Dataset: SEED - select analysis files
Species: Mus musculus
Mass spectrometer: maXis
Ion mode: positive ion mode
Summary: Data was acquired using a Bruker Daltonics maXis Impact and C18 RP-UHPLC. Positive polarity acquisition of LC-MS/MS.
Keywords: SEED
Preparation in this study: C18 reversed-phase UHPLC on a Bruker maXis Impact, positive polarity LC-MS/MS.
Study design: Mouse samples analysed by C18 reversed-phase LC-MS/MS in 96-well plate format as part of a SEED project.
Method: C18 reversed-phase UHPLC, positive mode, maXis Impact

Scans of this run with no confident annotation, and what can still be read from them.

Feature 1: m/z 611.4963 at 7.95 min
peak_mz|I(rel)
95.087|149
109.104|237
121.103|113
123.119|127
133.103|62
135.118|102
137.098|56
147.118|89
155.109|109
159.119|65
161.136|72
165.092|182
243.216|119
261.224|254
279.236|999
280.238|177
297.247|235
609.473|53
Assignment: Small ions: 147.118 C11H15+, 135.118 C10H15+, 133.103 C10H13+, 95.087 C7H11+. No formula scored well. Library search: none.

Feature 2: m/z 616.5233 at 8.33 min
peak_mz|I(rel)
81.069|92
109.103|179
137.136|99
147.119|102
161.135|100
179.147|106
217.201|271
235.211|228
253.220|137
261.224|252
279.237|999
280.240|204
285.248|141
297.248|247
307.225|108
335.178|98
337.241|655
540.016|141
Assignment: Small ions: 109.103 C8H13+. No formula scored well. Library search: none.

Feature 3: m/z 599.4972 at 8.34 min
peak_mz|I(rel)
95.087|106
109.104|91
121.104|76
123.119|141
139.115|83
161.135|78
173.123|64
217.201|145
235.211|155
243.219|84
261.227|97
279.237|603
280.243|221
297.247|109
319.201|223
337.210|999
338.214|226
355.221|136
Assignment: Small ions: 95.087 C7H11+. No formula scored well. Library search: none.

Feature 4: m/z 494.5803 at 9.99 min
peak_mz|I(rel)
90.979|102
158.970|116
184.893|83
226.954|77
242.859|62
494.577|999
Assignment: Likely inorganic or metal-containing ion.

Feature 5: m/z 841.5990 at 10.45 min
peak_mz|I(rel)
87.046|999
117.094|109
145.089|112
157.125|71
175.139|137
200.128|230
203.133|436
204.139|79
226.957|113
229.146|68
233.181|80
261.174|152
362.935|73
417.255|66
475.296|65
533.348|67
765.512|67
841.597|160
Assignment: Small ions: 87.046 C4H7O2+. No formula scored well. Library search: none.

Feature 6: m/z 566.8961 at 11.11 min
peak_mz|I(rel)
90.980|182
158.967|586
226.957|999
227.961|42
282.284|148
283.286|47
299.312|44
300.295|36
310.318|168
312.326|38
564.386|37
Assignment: Likely inorganic or metal-containing ion.

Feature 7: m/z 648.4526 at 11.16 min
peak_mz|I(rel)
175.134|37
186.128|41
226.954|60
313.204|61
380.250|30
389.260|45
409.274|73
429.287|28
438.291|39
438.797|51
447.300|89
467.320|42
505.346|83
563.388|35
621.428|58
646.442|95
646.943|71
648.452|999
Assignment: No formula scored well. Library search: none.

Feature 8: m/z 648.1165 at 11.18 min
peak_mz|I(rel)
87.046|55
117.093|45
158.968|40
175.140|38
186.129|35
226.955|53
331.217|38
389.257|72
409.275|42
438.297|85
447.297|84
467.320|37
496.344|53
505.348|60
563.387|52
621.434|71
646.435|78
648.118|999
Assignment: Likely inorganic or metal-containing ion. A better scan would help confirm this.

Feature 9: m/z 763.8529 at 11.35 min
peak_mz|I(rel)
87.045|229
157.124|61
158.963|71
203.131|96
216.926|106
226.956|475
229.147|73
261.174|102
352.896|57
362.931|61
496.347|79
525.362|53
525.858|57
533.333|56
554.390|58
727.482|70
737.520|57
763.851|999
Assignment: Small ions: 157.124 C9H17O2+, 87.045 C4H7O2+. No formula scored well. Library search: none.

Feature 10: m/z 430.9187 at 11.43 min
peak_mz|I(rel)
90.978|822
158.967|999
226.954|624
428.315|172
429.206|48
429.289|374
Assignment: Probably not a sample metabolite as such: salt cluster ion, C6H6O12Na7+.

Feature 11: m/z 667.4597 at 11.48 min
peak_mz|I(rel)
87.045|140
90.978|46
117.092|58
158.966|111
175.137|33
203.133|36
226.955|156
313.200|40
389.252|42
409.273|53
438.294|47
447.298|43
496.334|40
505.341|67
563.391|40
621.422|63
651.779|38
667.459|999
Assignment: Small ions: 117.092 C6H13O2+, 87.045 C4H7O2+. No formula scored well. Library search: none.

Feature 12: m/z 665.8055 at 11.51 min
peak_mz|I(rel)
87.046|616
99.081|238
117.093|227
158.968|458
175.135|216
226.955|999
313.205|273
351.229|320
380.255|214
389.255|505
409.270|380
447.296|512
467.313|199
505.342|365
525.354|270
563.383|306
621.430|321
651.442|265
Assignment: Likely inorganic or metal-containing ion. A better scan would help confirm this.

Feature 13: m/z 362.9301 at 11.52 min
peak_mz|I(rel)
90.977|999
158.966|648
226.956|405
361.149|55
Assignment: Likely inorganic or metal-containing ion.

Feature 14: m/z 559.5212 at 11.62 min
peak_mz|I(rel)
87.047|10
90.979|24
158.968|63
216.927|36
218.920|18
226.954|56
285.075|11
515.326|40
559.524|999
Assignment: Likely inorganic or metal-containing ion.

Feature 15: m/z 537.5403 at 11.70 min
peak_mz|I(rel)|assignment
281.300|141|
282.282|999|C18H36NO+
283.286|229|
299.309|216|
300.312|39|
537.541|26|precursor
Assignment: [M+H]+ of C34H68N2O2; a weak lead is N-[2-(hexadecanoylamino)ethyl]hexadecanamide, CCCCCCCCCCCCCCCC(=O)NCCNC(=O)CCCCCCCCCCCCCCC or something close to it. A better scan would help confirm this.
Chance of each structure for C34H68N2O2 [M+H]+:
  N-[2-(hexadecanoylamino)ethyl]hexadecanamide, CCCCCCCCCCCCCCCC(=O)NCCNC(=O)CCCCCCCCCCCCCCC (0.62)
  not listed (0.38)
